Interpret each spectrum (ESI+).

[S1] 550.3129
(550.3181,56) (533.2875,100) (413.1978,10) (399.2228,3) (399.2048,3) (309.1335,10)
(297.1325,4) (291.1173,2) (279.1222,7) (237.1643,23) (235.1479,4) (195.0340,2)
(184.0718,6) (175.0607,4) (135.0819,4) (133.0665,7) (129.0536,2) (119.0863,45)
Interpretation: Precursor loses NH3 to 533.2875. Fragments with one fitting formula: 119.0863 C9H11+. Ranked ion formulas (unconfirmed): C25H48N3O8S+ (score 0.14, explains 100%). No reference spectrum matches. Elutes at 1.8 min.

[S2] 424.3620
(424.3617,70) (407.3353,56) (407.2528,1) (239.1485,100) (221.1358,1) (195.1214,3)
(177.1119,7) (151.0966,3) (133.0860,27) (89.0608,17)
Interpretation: Likely Laureth-5, CCCCCCCCCCCCOCCOCCOCCOCCOCCO or a close isomer (C22H46O6, [M+NH4]+). Likely class: Organooxygen compounds. Elutes at 1.9 min.
Candidates for C22H46O6 [M+NH4]+, with the chance of each: Laureth-5, CCCCCCCCCCCCOCCOCCOCCOCCOCCO 0.78; CCCCCCCCCCC(C)OCCOCCOCCOCCOCCO 0.04; not listed 0.18
Peaks: 239.1485 C10H23O6+; 407.3353 C22H47O6+ loss of NH3; 424.3617 C22H50NO6+ precursor

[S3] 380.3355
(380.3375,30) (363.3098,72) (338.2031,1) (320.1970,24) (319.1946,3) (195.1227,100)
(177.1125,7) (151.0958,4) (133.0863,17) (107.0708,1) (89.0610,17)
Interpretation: Likely 3,6,9,12-Tetraoxatetracosan-1-ol, CCCCCCCCCCCCOCCOCCOCCOCCO or a close isomer (C20H42O5, [M+NH4]+). Likely class: Organooxygen compounds. Elutes at 1.9 min.
Candidates for C20H42O5 [M+NH4]+, with the chance of each: 3,6,9,12-Tetraoxatetracosan-1-ol, CCCCCCCCCCCCOCCOCCOCCOCCO 0.79; 2-[2-[2-[2-(3-methylundecoxy)ethoxy]ethoxy]ethoxy]ethanol, CCCCCCCCC(C)CCOCCOCCOCCOCCO 0.04; not listed 0.17
Peaks: 151.0958 C6H15O4+; 195.1227 C8H19O5+; 363.3098 C20H43O5+ loss of NH3; 380.3375 C20H46NO5+ precursor

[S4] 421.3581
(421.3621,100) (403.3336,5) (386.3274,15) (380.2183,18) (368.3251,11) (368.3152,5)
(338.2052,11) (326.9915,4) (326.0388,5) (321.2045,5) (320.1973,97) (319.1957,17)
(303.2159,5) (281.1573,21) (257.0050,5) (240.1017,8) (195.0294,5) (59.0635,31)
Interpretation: Best ion formula, uncertain: C22H49N2O5+. Another ion of the same compound would help confirm this. Some main peaks are unassigned, so the spectrum may be mixed. Elutes at 1.9 min.

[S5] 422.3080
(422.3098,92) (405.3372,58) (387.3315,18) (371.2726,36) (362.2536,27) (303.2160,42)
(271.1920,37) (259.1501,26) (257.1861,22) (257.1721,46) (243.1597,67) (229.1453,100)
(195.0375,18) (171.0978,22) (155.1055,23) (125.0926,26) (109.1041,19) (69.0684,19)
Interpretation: No confident formula. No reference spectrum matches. Elutes at 1.9 min.

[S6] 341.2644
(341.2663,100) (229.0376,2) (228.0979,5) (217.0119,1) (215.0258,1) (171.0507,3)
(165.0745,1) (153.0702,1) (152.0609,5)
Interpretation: Ion formula C18H38NaO4+; adduct and structure open. Another ion of the same compound would help confirm this. Elutes at 2.0 min.

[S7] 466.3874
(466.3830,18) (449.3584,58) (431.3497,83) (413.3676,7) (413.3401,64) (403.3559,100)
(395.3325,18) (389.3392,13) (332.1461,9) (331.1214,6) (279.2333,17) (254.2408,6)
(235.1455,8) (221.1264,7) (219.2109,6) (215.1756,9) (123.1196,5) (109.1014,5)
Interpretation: A weak lead: FA 28:4;O2, C28H48O4, [M+NH4]+. Elutes at 2.0 min.
Peaks: 109.1014 C8H13+; 219.2109 C16H27+; 279.2333 C18H31O2+; 389.3392 C26H45O2+ loss of C2H7NO2; 395.3325 C28H43O+ loss of H9NO3; 403.3559 C27H47O2+ loss of CH5NO2; 413.3401 C28H45O2+ loss of 2 H2O + NH3; 431.3497 C28H47O3+ loss of H2O + NH3

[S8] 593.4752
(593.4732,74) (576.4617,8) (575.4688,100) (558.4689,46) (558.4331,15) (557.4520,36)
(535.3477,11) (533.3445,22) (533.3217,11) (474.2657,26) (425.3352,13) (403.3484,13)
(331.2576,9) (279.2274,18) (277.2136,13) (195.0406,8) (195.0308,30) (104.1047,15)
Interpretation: Ion formula C36H65O6+; adduct and structure open. A better scan would help confirm this. Elutes at 2.0 min.

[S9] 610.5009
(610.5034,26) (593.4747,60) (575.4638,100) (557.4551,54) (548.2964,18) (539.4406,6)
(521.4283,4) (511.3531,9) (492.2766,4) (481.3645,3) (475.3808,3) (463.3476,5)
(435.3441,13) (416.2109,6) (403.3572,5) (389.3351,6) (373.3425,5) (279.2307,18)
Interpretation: Likely formula C36H64O6 ([M+NH4]+, ion C36H68NO6+). A better scan would help confirm this. Elutes at 2.0 min.
Peaks: 279.2307 C18H31O2+; 403.3572 C27H47O2+; 557.4551 C36H61O4+ loss of 2 H2O + NH3; 575.4638 C36H63O5+ loss of H2O + NH3; 593.4747 C36H65O6+ loss of NH3; 610.5034 C36H68NO6+ precursor

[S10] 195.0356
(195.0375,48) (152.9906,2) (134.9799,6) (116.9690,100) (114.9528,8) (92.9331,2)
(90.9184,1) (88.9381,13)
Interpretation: Reads as inorganic or metal-containing ion. Elutes at 2.0 min.

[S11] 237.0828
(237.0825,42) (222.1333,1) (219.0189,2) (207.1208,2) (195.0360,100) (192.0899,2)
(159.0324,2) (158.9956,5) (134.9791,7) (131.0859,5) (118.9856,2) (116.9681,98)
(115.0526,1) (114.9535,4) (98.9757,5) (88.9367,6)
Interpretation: Likely calcium adduct ion: CaC8H21O3S+. Elutes at 2.0 min.

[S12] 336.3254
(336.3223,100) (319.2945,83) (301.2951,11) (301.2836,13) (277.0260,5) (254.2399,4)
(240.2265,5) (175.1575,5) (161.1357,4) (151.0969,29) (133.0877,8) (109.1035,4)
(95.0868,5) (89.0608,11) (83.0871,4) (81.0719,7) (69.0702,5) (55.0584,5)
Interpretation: Fragments with one fitting formula: 89.0608 C4H9O2+, 69.0702 C5H9+. No confident formula. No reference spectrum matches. Elutes at 2.0 min.

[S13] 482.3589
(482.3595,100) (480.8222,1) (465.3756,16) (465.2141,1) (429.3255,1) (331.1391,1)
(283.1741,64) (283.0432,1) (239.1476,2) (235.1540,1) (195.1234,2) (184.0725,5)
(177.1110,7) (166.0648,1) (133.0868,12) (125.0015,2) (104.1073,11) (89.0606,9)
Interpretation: Best ion formula, uncertain: C24H53NO6P+. Elutes at 2.0 min.

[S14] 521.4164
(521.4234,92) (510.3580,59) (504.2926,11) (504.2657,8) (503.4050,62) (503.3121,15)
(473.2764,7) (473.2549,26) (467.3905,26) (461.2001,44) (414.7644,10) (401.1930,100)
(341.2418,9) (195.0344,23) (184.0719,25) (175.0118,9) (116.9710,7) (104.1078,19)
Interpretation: Best ion formula, uncertain: C32H57O5+. A better scan would help confirm this. Elutes at 2.0 min.

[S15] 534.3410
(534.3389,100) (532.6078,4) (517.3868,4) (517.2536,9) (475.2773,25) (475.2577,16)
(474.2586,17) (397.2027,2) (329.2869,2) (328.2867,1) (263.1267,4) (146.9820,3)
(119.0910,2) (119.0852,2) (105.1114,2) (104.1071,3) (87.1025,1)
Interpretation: Fragments with one fitting formula: 119.0852 C9H11+, 104.1071 C5H14NO+. No confident formula. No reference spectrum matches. Elutes at 2.0 min.

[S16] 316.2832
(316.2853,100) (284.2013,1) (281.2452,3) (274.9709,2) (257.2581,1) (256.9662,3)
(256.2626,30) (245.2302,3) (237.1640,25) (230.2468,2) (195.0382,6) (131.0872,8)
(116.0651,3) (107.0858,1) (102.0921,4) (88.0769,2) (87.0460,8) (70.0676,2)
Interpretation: Ion formula C18H38NO3+; adduct and structure open. A better scan would help confirm this. Elutes at 2.1 min.

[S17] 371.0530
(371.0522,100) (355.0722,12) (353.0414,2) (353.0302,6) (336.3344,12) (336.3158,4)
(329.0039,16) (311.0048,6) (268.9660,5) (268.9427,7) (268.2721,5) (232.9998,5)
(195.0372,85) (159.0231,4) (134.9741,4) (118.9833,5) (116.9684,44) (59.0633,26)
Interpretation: Reads as metal adduct ion. Elutes at 2.1 min.

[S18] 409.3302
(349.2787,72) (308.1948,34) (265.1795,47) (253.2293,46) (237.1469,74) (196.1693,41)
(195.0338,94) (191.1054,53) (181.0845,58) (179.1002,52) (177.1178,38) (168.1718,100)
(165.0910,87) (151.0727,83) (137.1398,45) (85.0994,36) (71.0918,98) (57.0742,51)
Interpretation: No confident formula. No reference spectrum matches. Elutes at 2.1 min.

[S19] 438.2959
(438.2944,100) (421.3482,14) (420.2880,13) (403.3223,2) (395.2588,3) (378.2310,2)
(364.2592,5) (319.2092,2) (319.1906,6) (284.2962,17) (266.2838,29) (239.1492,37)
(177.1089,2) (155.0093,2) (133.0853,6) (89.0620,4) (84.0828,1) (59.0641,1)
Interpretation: Precursor loses H2O to 420.2880. Ranked ion formulas (unconfirmed): C21H45NO6P+ (score 0.89, explains 62%). Top candidate: [M+H]+ of C21H44NO6P. Under C21H45NO6P+: fragments: 420.2880 C21H43NO5P+, 395.2588 C19H40O6P+, 364.2592 C18H39NO4P+, 284.2962 C18H38NO+, 266.2838 C18H36N+. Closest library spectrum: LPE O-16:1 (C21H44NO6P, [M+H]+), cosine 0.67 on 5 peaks; too weak to name it. Elutes at 2.1 min.

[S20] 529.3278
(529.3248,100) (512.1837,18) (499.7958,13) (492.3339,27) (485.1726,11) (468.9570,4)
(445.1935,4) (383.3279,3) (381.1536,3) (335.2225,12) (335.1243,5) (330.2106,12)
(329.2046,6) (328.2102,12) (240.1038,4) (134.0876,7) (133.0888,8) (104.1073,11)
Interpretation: Fragments with one fitting formula: 104.1073 C5H14NO+. Commonly read as 104.1073 (choline), though other structures fit. No confident formula. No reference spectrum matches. Elutes at 2.1 min.

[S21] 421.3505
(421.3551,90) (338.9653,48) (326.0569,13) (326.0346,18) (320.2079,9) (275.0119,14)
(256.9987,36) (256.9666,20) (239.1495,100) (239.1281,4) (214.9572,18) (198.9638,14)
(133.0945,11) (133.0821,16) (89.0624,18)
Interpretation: Ion formula C23H49O6+; adduct and structure open. A better scan would help confirm this. Elutes at 2.2 min.

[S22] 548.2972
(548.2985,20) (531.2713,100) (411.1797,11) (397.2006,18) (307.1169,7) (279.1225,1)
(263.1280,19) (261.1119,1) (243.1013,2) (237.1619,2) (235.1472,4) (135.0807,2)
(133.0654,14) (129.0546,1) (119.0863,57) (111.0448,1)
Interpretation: Likely formula C33H38O6 ([M+NH4]+, ion C33H42NO6+). Elutes at 2.2 min.
Peaks: 119.0863 C9H11+; 133.0654 C9H9O+; 263.1280 C15H19O4+; 307.1169 C16H19O6+; 397.2006 C24H29O5+; 411.1797 C24H27O6+; 531.2713 C33H39O6+ loss of NH3; 548.2985 C33H42NO6+ precursor

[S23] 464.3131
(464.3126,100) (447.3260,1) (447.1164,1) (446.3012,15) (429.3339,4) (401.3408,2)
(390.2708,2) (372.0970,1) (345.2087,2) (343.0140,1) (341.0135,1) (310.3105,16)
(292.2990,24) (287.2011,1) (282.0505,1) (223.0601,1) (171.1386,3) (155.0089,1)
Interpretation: Likely the lipid LPE O-18:2 (C23H46NO6P, [M+H]+). Elutes at 2.3 min.
Peaks: 171.1386 C10H19O2+; 292.2990 C20H38N+; 310.3105 C20H40NO+; 446.3012 C23H45NO5P+ loss of H2O; 464.3126 C23H47NO6P+ precursor

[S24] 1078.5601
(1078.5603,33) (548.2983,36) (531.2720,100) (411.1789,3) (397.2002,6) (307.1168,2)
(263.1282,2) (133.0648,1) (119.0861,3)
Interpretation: Best ion formula, uncertain: C66H80NO12+. Another ion of the same compound would help confirm this. Some main peaks are unassigned, so the spectrum may be mixed. Elutes at 2.3 min.

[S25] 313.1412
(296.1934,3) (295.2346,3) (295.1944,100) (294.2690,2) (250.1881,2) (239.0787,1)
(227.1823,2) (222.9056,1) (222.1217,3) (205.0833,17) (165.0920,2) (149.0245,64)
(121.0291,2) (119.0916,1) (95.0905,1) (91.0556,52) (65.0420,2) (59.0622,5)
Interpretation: Ion formula C19H21O4+; adduct and structure open. A better scan would help confirm this. Elutes at 2.3 min.

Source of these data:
Sample origin: Homo sapiens
Material: fasted plasma
Clinical group: bipolar disorder (type I)
Method: positive mode QTOF
Data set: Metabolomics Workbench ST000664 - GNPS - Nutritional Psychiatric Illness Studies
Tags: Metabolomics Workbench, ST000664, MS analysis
